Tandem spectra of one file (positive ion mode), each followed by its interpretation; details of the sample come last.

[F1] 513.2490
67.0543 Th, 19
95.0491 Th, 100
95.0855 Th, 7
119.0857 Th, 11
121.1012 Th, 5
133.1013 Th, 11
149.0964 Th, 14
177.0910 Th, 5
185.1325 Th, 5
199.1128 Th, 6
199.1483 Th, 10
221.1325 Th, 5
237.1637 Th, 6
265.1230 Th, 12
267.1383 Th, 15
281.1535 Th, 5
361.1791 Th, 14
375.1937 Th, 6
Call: Ion formula probably C29H37O8+. Estimated probability 0.83. Retention time: 638 s.
Assigned peaks: 375.1937: C25H27O3+; 361.1791: C24H25O3+; 281.1535: C19H21O2+; 267.1383: C18H19O2+; 265.1230: C18H17O2+; 237.1637: C18H21+; 221.1325: C17H17+; 199.1483: C15H19+; 185.1325: C14H17+; 177.0910: C11H13O2+; 149.0964: C10H13O+; 133.1013: C10H13+; 121.1012: C9H13+; 119.0857: C9H11+; 95.0855: C7H11+; 95.0491: C6H7O+; 67.0543: C5H7+

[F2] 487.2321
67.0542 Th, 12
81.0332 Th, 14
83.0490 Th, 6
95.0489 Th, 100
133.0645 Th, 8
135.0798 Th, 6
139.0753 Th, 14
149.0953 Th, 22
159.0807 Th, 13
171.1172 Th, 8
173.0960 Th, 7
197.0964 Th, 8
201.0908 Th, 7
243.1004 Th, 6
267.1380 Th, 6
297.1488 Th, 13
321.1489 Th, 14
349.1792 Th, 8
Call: Tentatively 6-hydroxyangolensic acid methyl ester, C=C1C2CCC3(C)C(c4ccoc4)OC(=O)CC13OC1CC(=O)C(C)(C)C(C(O)C(=O)OC)C12C or a related isomer (C27H34O8, [M+H]+). Estimated probability 0.69. Retention time: 635 s.
Assigned peaks: 349.1792: C23H25O3+; 321.1489: C21H21O3+; 297.1488: C19H21O3+; 267.1380: C18H19O2+; 243.1004: C15H15O3+; 201.0908: C13H13O2+; 197.0964: C14H13O+; 173.0960: C12H13O+; 171.1172: C13H15+; 159.0807: C11H11O+; 149.0953: C10H13O+; 139.0753: C8H11O2+; 135.0798: C9H11O+; 133.0645: C9H9O+; 95.0489: C6H7O+; 83.0490: C5H7O+; 81.0332: C5H5O+; 67.0542: C5H7+
Candidates for C27H34O8 [M+H]+, with the chance of each: 6-hydroxyangolensic acid methyl ester, C=C1C2CCC3(C)C(c4ccoc4)OC(=O)CC13OC1CC(=O)C(C)(C)C(C(O)C(=O)OC)C12C 0.34; C=C1C2C(O)CC3(C)C(c4ccoc4)OC(=O)CC13OC1CC(=O)C(C)(C)C(CC(=O)OC)C12C 0.06; Xyloccensin K, COC(=O)CC1C(C)(C)C2OC34CC2C(=O)C1(C)C3CCC1(C)C(c2ccoc2)OC(=O)CC14O 0.05; swietenolide, COC(=O)C(O)C1C(C)(C)C(O)C2CC3=C4CC(=O)OC(c5ccoc5)C4(C)CCC3C1(C)C2=O 0.04; other 0.51

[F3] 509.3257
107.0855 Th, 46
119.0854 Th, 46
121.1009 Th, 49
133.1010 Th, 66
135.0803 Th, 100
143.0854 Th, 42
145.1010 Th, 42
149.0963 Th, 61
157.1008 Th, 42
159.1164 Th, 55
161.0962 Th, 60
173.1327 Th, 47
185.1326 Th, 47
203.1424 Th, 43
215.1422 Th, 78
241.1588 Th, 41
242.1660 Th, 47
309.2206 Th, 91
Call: Ion formula probably C32H45O5+. Estimated probability 0.77. Retention time: 632 s.
Assigned peaks: 309.2206: C22H29O+; 242.1660: C17H22O+•; 241.1588: C17H21O+; 215.1422: C15H19O+; 203.1424: C14H19O+; 185.1326: C14H17+; 173.1327: C13H17+; 161.0962: C11H13O+; 159.1164: C12H15+; 157.1008: C12H13+; 149.0963: C10H13O+; 145.1010: C11H13+; 143.0854: C11H11+; 135.0803: C9H11O+; 133.1010: C10H13+; 121.1009: C9H13+; 119.0854: C9H11+; 107.0855: C8H11+

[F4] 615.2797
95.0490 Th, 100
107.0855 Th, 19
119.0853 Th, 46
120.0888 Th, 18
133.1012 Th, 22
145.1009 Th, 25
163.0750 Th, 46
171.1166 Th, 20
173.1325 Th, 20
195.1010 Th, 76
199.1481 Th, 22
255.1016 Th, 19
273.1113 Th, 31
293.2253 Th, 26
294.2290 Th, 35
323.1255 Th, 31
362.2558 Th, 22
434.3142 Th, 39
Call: Ion formula probably C33H43O11+. Estimated probability 0.58. Retention time: 635 s.
Assigned peaks: 293.2253: C22H29+; 273.1113: C16H17O4+; 255.1016: C16H15O3+; 199.1481: C15H19+; 195.1010: C11H15O3+; 173.1325: C13H17+; 171.1166: C13H15+; 163.0750: C10H11O2+; 145.1009: C11H13+; 133.1012: C10H13+; 119.0853: C9H11+; 107.0855: C8H11+; 95.0490: C6H7O+

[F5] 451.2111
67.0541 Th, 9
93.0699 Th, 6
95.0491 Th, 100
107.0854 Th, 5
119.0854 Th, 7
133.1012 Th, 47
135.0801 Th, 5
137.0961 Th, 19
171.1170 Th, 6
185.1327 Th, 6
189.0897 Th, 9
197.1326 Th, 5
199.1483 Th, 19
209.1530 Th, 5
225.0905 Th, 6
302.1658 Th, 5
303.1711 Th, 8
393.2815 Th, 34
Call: Ion formula probably C27H31O6+. Estimated probability 0.83. Retention time: 635 s.
Assigned peaks: 225.0905: C15H13O2+; 209.1530: C13H21O2+; 199.1483: C15H19+; 197.1326: C15H17+; 185.1327: C14H17+; 171.1170: C13H15+; 137.0961: C9H13O+; 135.0801: C9H11O+; 133.1012: C10H13+; 119.0854: C9H11+; 107.0854: C8H11+; 95.0491: C6H7O+; 93.0699: C7H9+; 67.0541: C5H7+

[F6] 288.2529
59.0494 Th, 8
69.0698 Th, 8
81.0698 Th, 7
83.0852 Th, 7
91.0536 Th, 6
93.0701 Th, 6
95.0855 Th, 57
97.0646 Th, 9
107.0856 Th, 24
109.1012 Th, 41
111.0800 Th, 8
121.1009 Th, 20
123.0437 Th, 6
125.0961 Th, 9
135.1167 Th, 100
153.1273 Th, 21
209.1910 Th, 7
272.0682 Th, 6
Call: C16H34NO3+; most likely C16H30O3 as [M+NH4]+. No structure assigned. Estimated probability 0.85. Retention time: 630 s.
Assigned peaks: 153.1273: C10H17O+; 135.1167: C10H15+; 125.0961: C8H13O+; 121.1009: C9H13+; 111.0800: C7H11O+; 109.1012: C8H13+; 107.0856: C8H11+; 97.0646: C6H9O+; 95.0855: C7H11+; 93.0701: C7H9+; 91.0536: C7H7+; 83.0852: C6H11+; 81.0698: C6H9+; 69.0698: C5H9+; 59.0494: C3H7O+
Candidates for C16H30O3 [M+NH4]+, with the chance of each: 7-(2-hydroxyethoxy)-2,4,7,9-tetramethyldec-5-yn-4-ol, CC(C)CC(C)(O)C#CC(C)(CC(C)C)OCCO 0.17; other 0.83

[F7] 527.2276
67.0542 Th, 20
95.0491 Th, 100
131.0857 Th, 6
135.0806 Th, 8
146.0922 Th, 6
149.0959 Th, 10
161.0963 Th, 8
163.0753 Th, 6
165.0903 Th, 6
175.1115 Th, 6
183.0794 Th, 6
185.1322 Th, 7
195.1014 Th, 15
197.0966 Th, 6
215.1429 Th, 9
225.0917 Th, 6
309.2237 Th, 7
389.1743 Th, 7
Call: Ion formula probably C29H35O9+. Estimated probability 0.83. Retention time: 638 s.
Assigned peaks: 389.1743: C25H25O4+; 225.0917: C15H13O2+; 215.1429: C15H19O+; 197.0966: C14H13O+; 195.1014: C11H15O3+; 185.1322: C14H17+; 183.0794: C13H11O+; 175.1115: C12H15O+; 165.0903: C10H13O2+; 163.0753: C10H11O2+; 161.0963: C11H13O+; 149.0959: C10H13O+; 135.0806: C9H11O+; 131.0857: C10H11+; 95.0491: C6H7O+; 67.0542: C5H7+

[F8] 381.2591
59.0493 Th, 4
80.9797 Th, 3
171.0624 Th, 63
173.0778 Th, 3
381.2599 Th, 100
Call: Ion formula probably C20H38NaO5+. Estimated probability 0.67. Retention time: 628 s.
Assigned peaks: 381.2599: C20H38NaO5+ precursor; 173.0778: C6H14NaO4+; 171.0624: C6H12NaO4+; 59.0493: C3H7O+

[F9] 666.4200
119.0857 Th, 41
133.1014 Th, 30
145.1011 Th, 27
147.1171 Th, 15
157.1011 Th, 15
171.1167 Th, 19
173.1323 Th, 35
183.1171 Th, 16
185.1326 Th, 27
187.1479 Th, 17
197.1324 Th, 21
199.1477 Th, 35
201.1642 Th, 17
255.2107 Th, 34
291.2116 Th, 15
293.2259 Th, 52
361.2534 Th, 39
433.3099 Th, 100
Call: C36H60NO10+; most likely C36H56O10 as [M+NH4]+. No structure assigned. Estimated probability 0.74. Retention time: 635 s.
Assigned peaks: 361.2534: C26H33O+; 293.2259: C22H29+; 291.2116: C22H27+; 255.2107: C19H27+; 201.1642: C15H21+; 199.1477: C15H19+; 197.1324: C15H17+; 187.1479: C14H19+; 185.1326: C14H17+; 183.1171: C14H15+; 173.1323: C13H17+; 171.1167: C13H15+; 157.1011: C12H13+; 147.1171: C11H15+; 145.1011: C11H13+; 133.1014: C10H13+; 119.0857: C9H11+

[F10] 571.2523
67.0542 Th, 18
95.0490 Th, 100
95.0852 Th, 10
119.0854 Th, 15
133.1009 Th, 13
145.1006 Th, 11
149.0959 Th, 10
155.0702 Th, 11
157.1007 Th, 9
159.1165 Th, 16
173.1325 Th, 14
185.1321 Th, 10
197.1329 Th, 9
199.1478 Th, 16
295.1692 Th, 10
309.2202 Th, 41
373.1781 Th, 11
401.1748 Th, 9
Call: Ranked ion formulas (unconfirmed): C31H39O10+ 0.68. Under C31H39O10+: main product ions: 373.1781 C25H25O3+, 309.2202 C22H29O+, 295.1692 C20H23O2+, 199.1478 C15H19+, 197.1329 C15H17+, 185.1321 C14H17+, 173.1325 C13H17+, 159.1165 C12H15+, 157.1007 C12H13+, 155.0702 C8H11O3+, 149.0959 C10H13O+, 145.1006 C11H13+, 133.1009 C10H13+, 119.0854 C9H11+, 95.0852 C7H11+, 95.0490 C6H7O+, 67.0542 C5H7+. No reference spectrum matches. Retention time: 636 s.

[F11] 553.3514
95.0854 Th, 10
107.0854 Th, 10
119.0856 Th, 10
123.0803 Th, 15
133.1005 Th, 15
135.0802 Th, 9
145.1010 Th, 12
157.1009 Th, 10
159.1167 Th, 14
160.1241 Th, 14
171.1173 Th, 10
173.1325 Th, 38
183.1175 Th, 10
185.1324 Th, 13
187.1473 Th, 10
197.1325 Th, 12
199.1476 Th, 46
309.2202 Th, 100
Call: Ion formula probably C34H49O6+. Estimated probability 0.60. Retention time: 636 s.
Assigned peaks: 309.2202: C22H29O+; 199.1476: C15H19+; 197.1325: C15H17+; 187.1473: C14H19+; 185.1324: C14H17+; 183.1175: C14H15+; 173.1325: C13H17+; 171.1173: C13H15+; 160.1241: C12H16+•; 159.1167: C12H15+; 157.1009: C12H13+; 145.1010: C11H13+; 135.0802: C9H11O+; 133.1005: C10H13+; 123.0803: C8H11O+; 119.0856: C9H11+; 107.0854: C8H11+; 95.0854: C7H11+

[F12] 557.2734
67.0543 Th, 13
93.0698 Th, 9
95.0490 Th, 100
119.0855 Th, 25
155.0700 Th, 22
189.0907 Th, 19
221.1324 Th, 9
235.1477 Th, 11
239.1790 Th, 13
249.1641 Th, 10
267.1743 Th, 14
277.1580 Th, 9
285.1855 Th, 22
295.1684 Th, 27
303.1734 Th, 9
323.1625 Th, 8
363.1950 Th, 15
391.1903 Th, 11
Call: Ion formula probably C31H41O9+. Estimated probability 0.89. Retention time: 633 s.
Assigned peaks: 391.1903: C25H27O4+; 363.1950: C24H27O3+; 323.1625: C21H23O3+; 303.1734: C22H23O+; 295.1684: C20H23O2+; 285.1855: C19H25O2+; 277.1580: C20H21O+; 267.1743: C19H23O+; 249.1641: C19H21+; 239.1790: C18H23+; 235.1477: C18H19+; 221.1324: C17H17+; 189.0907: C12H13O2+; 155.0700: C8H11O3+; 119.0855: C9H11+; 95.0490: C6H7O+; 93.0698: C7H9+; 67.0543: C5H7+
Candidates for C31H40O9 [M+H]+, with the chance of each: COC(=O)CC1C(C)(C)C(OC(=O)C(C)C)C2(O)C=C3C4CC(=O)OC(c5ccoc5)C4(C)CCC3C1(C)C2=O 0.15; other 0.85

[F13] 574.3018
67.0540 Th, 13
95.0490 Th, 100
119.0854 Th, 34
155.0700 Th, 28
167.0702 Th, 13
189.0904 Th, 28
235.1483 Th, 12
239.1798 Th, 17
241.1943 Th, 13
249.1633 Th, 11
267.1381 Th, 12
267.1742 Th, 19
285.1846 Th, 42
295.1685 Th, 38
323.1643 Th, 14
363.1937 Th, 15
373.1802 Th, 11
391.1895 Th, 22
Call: Ion formula probably C31H44NO9+. Another ion of the same compound would help confirm this. Estimated probability 0.58. Retention time: 634 s.
Assigned peaks: 363.1937: C24H27O3+; 323.1643: C21H23O3+; 295.1685: C20H23O2+; 285.1846: C19H25O2+; 267.1742: C19H23O+; 267.1381: C18H19O2+; 249.1633: C19H21+; 241.1943: C18H25+; 239.1798: C18H23+; 235.1483: C18H19+; 189.0904: C12H13O2+; 167.0702: C9H11O3+; 155.0700: C8H11O3+; 119.0854: C9H11+; 95.0490: C6H7O+; 67.0540: C5H7+

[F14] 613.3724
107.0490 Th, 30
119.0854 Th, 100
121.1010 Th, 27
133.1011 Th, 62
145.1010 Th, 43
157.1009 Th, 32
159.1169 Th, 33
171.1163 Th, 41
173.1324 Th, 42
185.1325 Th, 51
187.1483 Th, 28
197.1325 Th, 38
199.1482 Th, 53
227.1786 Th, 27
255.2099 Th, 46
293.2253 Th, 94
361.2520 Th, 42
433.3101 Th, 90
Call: Ion formula probably C36H53O8+. Estimated probability 0.78. Retention time: 632 s.
Assigned peaks: 433.3101: C30H41O2+; 361.2520: C26H33O+; 293.2253: C22H29+; 255.2099: C19H27+; 227.1786: C17H23+; 199.1482: C15H19+; 197.1325: C15H17+; 187.1483: C14H19+; 185.1325: C14H17+; 173.1324: C13H17+; 171.1163: C13H15+; 159.1169: C12H15+; 157.1009: C12H13+; 145.1010: C11H13+; 133.1011: C10H13+; 121.1010: C9H13+; 119.0854: C9H11+; 107.0490: C7H7O+

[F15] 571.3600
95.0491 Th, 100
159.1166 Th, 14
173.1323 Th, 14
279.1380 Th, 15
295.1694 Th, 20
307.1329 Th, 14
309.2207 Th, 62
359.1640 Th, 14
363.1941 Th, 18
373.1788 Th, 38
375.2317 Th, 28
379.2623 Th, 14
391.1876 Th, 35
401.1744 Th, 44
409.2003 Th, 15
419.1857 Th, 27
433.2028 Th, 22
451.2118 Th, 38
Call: Ion formula probably C34H51O7+. Another ion of the same compound would help confirm this. Estimated probability 0.62. Retention time: 638 s.
Assigned peaks: 379.2623: C26H35O2+; 309.2207: C22H29O+; 307.1329: C20H19O3+; 295.1694: C20H23O2+; 279.1380: C19H19O2+; 173.1323: C13H17+; 159.1166: C12H15+; 95.0491: C6H7O+

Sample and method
Listed for the study as a whole: Bacteria, Fungi
Mass spectrometer: Q Exactive Plus
Study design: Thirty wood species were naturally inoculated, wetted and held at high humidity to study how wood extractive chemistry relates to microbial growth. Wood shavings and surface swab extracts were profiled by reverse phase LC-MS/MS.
Method: reverse phase LC-MS/MS, Q Exactive Plus
Material: wood shavings extract
Extract: 50% methanol soak
Title: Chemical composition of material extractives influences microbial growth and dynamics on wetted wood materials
